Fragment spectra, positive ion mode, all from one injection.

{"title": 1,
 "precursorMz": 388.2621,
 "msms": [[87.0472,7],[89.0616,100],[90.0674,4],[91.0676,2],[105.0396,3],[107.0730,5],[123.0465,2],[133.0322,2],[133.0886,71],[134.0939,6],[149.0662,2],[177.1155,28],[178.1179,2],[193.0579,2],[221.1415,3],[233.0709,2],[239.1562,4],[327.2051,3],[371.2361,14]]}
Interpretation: Mass differences fit NH3 to 371.2361. By mass alone: 89.0616 C4H9O2+. Commonly read as 89.0616 (polyethylene glycol unit), though other structures fit. No formula scored well. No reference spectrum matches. Retention 2.8 min.

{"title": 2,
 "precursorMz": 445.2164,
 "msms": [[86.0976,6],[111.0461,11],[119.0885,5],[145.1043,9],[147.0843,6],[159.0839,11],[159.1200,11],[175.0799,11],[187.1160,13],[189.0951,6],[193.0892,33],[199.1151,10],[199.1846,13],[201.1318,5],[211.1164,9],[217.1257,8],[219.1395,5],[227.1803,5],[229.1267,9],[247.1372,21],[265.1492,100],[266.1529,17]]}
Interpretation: By mass alone: 111.0461 C6H7O2+, 86.0976 C5H12N+. Tentative formulas, best first: C24H33N2O4S+ 0.12. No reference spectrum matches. Retention 2.9 min.

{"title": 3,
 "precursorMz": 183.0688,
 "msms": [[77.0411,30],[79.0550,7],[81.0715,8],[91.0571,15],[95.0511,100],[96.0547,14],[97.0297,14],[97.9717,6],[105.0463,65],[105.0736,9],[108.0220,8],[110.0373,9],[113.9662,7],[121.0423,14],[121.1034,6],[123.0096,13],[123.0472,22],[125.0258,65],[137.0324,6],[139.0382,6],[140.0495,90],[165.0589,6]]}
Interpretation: Mass differences fit C2H4O2 to 123.0472. By mass alone: 95.0511 C6H7O+, 81.0715 C6H9+, 79.0550 C6H7+. No formula scored well. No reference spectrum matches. Retention 2.9 min.

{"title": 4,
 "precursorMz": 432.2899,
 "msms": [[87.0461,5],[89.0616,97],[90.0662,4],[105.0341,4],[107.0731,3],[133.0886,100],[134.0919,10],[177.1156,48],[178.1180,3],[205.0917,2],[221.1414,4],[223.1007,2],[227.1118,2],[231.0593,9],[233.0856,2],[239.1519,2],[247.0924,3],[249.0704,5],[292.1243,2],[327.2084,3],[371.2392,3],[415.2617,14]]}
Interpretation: Best ion formula, uncertain: C24H38N3O4+. A better scan would help confirm this. Retention 3.0 min.
Fragment ions: 415.2617 = C24H35N2O4+ | 87.0461 = C4H7O2+

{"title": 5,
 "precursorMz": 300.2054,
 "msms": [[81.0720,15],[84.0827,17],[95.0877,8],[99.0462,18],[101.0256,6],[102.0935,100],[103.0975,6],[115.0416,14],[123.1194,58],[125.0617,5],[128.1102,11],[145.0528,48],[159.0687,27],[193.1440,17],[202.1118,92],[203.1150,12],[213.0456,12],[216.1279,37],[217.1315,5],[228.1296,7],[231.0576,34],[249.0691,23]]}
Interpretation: By mass alone: 84.0827 C5H10N+. Commonly read as 84.0827 (lysine or pipecolate immonium), though other structures fit. No formula scored well. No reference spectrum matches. Retention 3.0 min.

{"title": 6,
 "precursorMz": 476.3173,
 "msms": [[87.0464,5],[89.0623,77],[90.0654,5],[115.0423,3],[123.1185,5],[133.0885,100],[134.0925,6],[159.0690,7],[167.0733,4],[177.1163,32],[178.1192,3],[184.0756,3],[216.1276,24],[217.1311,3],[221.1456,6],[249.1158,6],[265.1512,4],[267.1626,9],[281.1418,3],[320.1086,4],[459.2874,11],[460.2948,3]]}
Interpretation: Mass differences fit NH3 to 459.2874. By mass alone: 123.1185 C9H15+. No formula scored well. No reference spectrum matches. Retention 3.1 min.

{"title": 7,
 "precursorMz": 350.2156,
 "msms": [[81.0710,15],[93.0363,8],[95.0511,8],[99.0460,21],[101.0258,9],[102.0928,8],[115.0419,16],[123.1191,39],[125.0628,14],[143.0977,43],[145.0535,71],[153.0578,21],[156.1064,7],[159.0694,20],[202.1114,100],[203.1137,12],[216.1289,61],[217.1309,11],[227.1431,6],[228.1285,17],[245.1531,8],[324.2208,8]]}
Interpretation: By mass alone: 99.0460 C5H7O2+, 95.0511 C6H7O+, 81.0710 C6H9+. No formula scored well. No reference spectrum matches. Retention 3.2 min.

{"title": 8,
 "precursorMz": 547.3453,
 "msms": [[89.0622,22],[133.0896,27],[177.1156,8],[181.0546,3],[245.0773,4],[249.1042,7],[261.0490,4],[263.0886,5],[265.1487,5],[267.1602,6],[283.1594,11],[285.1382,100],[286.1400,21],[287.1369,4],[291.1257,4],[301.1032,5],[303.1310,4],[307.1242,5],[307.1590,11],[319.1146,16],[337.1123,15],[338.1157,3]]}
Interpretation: No formula scored well. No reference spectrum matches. Retention 3.3 min.

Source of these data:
Organism or sample type: Homo sapiens
MS platform: maXis
Preparation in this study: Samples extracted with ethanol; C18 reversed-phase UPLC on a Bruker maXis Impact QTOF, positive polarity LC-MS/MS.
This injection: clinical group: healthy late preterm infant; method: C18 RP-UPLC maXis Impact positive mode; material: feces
